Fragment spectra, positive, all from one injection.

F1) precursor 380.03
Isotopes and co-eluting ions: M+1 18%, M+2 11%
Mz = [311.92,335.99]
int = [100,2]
Reads as inorganic or metal-containing ion. This scan alone may not settle the call. It comes off at 9.4 min. Collision energy 35.

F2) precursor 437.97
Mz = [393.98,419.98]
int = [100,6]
Reads as inorganic or metal-containing ion. This scan alone may not settle the call. It comes off at 9.4 min. Collision energy 35.

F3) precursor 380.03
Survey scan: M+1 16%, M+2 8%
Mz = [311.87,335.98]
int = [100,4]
Reads as inorganic or metal-containing ion. This scan alone may not settle the call. It comes off at 10.0 min. Collision energy 35.

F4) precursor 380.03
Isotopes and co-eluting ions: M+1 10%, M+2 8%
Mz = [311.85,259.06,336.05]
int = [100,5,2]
Reads as inorganic or metal-containing ion. This scan alone may not settle the call. It comes off at 10.1 min. Collision energy 35.

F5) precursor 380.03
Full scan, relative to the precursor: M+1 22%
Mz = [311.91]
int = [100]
Reads as inorganic or metal-containing ion. This scan alone may not settle the call. It comes off at 10.1 min. Collision energy 35.

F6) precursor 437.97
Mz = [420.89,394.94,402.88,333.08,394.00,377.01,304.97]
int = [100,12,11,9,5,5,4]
Reads as inorganic or metal-containing ion. It comes off at 10.1 min. Collision energy 35.

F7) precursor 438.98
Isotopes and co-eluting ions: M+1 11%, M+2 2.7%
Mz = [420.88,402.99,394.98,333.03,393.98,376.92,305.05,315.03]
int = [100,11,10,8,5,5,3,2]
Reads as inorganic or metal-containing ion. This scan alone may not settle the call. It comes off at 10.4 min. Collision energy 35.

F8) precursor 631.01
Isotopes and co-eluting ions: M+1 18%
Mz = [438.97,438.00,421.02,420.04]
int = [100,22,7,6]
Reads as inorganic or metal-containing ion. This scan alone may not settle the call. It comes off at 10.4 min. Collision energy 35.

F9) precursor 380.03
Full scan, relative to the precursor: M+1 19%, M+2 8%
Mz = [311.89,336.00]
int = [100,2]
Reads as inorganic or metal-containing ion. This scan alone may not settle the call. It comes off at 10.6 min. Collision energy 35.

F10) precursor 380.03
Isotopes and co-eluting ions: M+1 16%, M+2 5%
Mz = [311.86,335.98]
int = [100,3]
Reads as inorganic or metal-containing ion. This scan alone may not settle the call. It comes off at 10.7 min. Collision energy 35.

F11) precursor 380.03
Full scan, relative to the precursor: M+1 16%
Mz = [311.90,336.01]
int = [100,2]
Reads as inorganic or metal-containing ion. This scan alone may not settle the call. It comes off at 11.1 min. Collision energy 35.

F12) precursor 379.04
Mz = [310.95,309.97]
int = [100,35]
Reads as inorganic or metal-containing ion. This scan alone may not settle the call. It comes off at 11.1 min. Collision energy 35.

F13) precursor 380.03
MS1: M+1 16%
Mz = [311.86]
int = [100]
Reads as inorganic or metal-containing ion. This scan alone may not settle the call. It comes off at 11.1 min. Collision energy 35.

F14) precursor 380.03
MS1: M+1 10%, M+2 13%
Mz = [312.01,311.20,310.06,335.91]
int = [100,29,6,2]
Reads as inorganic or metal-containing ion. This scan alone may not settle the call. It comes off at 11.2 min. Collision energy 35.

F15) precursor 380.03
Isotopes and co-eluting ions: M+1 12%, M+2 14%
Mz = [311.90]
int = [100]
Reads as inorganic or metal-containing ion. This scan alone may not settle the call. It comes off at 11.2 min. Collision energy 35.

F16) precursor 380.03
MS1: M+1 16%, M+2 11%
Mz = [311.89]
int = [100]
Reads as inorganic or metal-containing ion. This scan alone may not settle the call. It comes off at 11.2 min. Collision energy 35.

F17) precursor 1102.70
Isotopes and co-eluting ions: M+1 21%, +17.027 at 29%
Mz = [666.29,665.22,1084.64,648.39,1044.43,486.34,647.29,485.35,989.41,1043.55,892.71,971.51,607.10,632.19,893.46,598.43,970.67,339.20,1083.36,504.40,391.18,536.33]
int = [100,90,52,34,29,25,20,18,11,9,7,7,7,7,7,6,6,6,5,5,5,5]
Tentative composition C60H93N8O11+. What was isolated is the M+1 isotope of that ion. It comes off at 11.7 min. Collision energy 35.

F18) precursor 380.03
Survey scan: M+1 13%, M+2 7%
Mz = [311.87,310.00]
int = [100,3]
Reads as inorganic or metal-containing ion. This scan alone may not settle the call. It comes off at 11.9 min. Collision energy 35.

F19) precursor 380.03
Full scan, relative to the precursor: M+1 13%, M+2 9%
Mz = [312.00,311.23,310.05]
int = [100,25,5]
Reads as inorganic or metal-containing ion. This scan alone may not settle the call. It comes off at 12.0 min. Collision energy 35.

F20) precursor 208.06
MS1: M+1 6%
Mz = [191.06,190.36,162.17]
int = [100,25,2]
Tentative composition C10H11ClN3+. This scan alone may not settle the call. It comes off at 12.0 min. Collision energy 35.

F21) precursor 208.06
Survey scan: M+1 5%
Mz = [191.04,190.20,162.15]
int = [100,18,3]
Tentative composition C10H11ClN3+. This scan alone may not settle the call. It comes off at 12.1 min. Collision energy 35.

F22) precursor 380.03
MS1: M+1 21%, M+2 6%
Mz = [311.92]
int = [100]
Reads as inorganic or metal-containing ion. This scan alone may not settle the call. It comes off at 12.1 min. Collision energy 35.

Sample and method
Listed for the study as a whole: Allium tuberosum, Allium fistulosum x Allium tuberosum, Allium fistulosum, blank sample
MS platform: LTQ-FT (Thermo Fisher Scientific)
This injection: tissue: leaf; organism: Allium tuberosum; cultivar: Kinumidori
Title: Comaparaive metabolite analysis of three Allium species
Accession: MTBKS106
